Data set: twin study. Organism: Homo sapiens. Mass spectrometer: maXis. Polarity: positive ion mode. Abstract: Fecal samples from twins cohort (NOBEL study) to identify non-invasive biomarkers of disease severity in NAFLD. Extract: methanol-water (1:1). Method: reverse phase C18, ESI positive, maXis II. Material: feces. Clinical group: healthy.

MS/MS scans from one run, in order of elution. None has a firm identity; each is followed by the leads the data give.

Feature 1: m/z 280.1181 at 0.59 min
91.055: 21 = C7H7+, 105.069: 9 = C8H9+, 108.041: 13, 116.070: 78 = C5H10NO2+, 120.079: 13
131.057: 15, 136.075: 100 = C8H10NO+, 137.077: 19, 144.075: 11, 162.096: 11
177.081: 12, 178.083: 12, 187.086: 11, 205.093: 10, 219.073: 11
234.110: 17, 258.944: 10, 262.111: 12
Result: Likely formula C14H17NO5 ([M+H]+, ion C14H18NO5+). Estimated probability 0.77.

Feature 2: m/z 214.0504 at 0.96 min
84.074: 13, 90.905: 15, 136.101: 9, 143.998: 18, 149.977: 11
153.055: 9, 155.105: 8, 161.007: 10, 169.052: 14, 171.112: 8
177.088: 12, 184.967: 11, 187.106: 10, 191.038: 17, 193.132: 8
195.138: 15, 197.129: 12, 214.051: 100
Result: Ion formula C7H13NNaO3S+; adduct and structure open. Another ion of the same compound would help confirm this.

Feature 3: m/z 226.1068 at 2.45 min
101.057: 8, 106.066: 7 = C7H8N+, 108.041: 23, 120.039: 7, 120.078: 9
122.057: 15, 147.088: 10, 150.088: 8, 151.125: 8, 167.085: 8
168.100: 14, 180.101: 100 = C10H14NO2+ loss of CH2O2, 184.112: 12, 193.116: 28, 202.141: 7
204.059: 8, 208.094: 28, 213.130: 7
Result: Likely formula C11H15NO4 ([M+H]+, ion C11H16NO4+). Estimated probability 0.77.

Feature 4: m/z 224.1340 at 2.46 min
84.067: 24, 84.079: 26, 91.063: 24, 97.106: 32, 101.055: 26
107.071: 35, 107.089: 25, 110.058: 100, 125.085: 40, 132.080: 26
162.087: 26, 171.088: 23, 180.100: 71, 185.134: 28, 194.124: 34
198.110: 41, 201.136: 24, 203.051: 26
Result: Losses from the precursor: CH2O to 194.124. No formula scored well. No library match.

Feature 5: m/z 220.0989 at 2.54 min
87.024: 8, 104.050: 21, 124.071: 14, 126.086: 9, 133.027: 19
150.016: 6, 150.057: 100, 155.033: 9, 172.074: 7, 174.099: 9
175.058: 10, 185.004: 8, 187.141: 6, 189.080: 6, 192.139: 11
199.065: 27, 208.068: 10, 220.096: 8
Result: Ion formula C9H18NO3S+; adduct and structure open. This scan alone may not settle the call.

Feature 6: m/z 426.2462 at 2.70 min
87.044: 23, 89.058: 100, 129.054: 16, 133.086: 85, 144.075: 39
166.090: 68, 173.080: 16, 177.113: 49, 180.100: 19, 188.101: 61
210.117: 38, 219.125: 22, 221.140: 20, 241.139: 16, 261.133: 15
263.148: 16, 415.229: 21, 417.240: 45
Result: By mass alone: 133.086 C6H13O3+, 87.044 C4H7O2+. Often a marker: 133.086 (polyethylene glycol unit); isomers are possible. No formula scored well. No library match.

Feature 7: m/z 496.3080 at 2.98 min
127.110: 7 = C8H15O+, 133.098: 12, 159.111: 11, 161.131: 36 = C12H17+, 177.052: 6
199.150: 6 = C12H23S+, 225.146: 7, 255.210: 19 = C19H27+, 304.186: 7, 344.190: 7
380.329: 15, 398.340: 56 = C27H44NO+ loss of H2O4S, 399.342: 13, 414.352: 10, 416.349: 17 = C27H46NO2+ loss of SO3
417.353: 7, 491.236: 8, 496.306: 100 = C27H46NO5S+ precursor
Result: Ion formula probably C27H46NO5S+. Likely class: Steroids and steroid derivatives. Estimated probability 0.86.
Chance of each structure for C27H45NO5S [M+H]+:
32% CC(C)CCCC(C)C1CCC2C3CC(=NO)C4=CC(OS(=O)(=O)O)CCC4(C)C3CCC12C
3% CC1CCC2(NC1)OC1CC3C4CCC5CC(OS(=O)(=O)O)CCC5(C)C4CCC3(C)C1C2C (in silico)
65% none of these

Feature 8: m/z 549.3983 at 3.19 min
115.083: 5, 116.070: 4 = C5H10NO2+, 147.112: 4 = C6H15N2O2+, 157.108: 3 = C6H13N4O+, 158.092: 7 = C6H12N3O2+
159.116: 5 = C12H15+, 162.122: 3 = C6H16N3O2+, 163.110: 4 = C9H13N3+•, 175.116: 15, 227.183: 4
297.234: 4, 321.257: 4, 454.330: 4 = C29H44NO3+ loss of CH9N3O2, 496.348: 4 = C30H46N3O3+ loss of 2 H2O + NH3, 531.391: 10 = C30H51N4O4+ loss of H2O
532.394: 4, 547.361: 6, 549.400: 100 = C30H53N4O5+ precursor
Result: Ion formula probably C30H53N4O5+. Likely class: Steroids and steroid derivatives. Estimated probability 0.64.

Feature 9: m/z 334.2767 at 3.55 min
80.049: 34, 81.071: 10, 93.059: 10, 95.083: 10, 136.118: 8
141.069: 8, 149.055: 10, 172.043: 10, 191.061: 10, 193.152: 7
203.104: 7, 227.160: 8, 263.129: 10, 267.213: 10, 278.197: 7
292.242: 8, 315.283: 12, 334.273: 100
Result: By mass alone: 80.049 C5H6N+. No formula scored well. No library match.

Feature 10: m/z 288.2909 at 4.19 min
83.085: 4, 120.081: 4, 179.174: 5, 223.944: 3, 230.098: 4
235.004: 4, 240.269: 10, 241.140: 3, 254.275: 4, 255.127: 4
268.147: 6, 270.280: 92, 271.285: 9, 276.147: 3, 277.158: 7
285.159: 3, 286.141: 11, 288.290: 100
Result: Ion formula C17H38NO2+; adduct and structure open. This scan alone may not settle the call.

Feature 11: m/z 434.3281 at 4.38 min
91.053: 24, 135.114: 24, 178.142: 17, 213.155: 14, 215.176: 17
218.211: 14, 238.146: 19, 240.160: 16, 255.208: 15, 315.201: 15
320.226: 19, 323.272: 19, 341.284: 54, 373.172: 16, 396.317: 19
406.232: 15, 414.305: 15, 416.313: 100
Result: [M+H]+ of C26H43NO4; a weak lead is Glycolithocholic acid, CC(CCC(=O)NCC(=O)O)C1CCC2C3CCC4CC(O)CCC4(C)C3CCC12C or something close to it.

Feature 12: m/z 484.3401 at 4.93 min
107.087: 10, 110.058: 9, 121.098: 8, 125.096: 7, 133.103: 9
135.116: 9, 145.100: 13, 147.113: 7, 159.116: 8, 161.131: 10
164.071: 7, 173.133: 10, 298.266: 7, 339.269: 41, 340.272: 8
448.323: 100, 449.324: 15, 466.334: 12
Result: Ion formula probably C30H46NO4+.

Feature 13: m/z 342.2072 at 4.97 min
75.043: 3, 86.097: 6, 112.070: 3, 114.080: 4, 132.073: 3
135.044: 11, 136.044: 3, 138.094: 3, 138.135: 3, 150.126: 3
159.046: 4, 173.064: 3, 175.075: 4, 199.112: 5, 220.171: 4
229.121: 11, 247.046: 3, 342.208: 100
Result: By mass alone: 150.126 C10H16N+, 75.043 C3H7O2+. No formula scored well. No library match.

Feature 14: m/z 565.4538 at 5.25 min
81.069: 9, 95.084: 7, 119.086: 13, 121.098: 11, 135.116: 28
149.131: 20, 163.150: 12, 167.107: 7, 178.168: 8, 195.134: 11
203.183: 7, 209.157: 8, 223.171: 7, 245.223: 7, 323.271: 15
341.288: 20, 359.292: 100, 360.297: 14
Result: By mass alone: 149.131 C11H17+, 135.116 C10H15+, 95.084 C7H11+, 81.069 C6H9+. No formula scored well. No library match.

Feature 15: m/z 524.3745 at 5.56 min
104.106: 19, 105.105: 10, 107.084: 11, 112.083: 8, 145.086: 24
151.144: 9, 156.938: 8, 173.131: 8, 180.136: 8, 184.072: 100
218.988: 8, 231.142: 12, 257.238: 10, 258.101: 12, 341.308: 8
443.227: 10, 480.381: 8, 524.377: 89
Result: By mass alone: 145.086 C7H13O3+, 104.106 C5H14NO+. Often a marker: 104.106 (choline); isomers are possible. No formula scored well. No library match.

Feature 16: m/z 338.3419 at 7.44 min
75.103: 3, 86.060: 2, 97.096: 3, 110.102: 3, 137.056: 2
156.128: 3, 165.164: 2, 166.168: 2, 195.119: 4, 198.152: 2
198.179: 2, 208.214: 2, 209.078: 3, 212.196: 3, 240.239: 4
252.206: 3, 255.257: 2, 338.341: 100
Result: Ion formula probably C22H44NO+. This scan alone may not settle the call.

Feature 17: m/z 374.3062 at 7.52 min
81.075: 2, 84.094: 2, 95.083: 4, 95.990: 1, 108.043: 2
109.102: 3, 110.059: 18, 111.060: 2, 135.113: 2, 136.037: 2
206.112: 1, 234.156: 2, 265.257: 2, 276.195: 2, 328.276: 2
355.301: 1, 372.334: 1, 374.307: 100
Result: By mass alone: 109.102 C8H13+. Ranked ion formulas (unconfirmed): C24H40NO2+, score 0.35. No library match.

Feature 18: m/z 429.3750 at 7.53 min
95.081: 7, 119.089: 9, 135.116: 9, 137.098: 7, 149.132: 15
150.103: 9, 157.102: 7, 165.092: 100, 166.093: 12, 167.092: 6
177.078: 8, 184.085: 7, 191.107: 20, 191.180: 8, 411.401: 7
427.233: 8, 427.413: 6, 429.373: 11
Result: Ion formula probably C29H49O2+. This scan alone may not settle the call.

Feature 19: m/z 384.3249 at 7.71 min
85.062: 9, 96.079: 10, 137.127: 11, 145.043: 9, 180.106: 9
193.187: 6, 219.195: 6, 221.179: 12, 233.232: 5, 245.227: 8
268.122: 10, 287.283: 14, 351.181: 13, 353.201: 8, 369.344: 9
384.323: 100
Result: Ion formula probably C24H43NNaO+. Another ion of the same compound would help confirm this.

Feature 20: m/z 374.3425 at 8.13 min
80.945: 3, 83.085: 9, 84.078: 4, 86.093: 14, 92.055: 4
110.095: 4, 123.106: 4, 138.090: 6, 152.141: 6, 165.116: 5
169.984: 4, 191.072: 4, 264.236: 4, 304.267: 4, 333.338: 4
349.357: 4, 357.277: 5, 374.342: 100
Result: By mass alone: 83.085 C6H11+. No formula scored well. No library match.
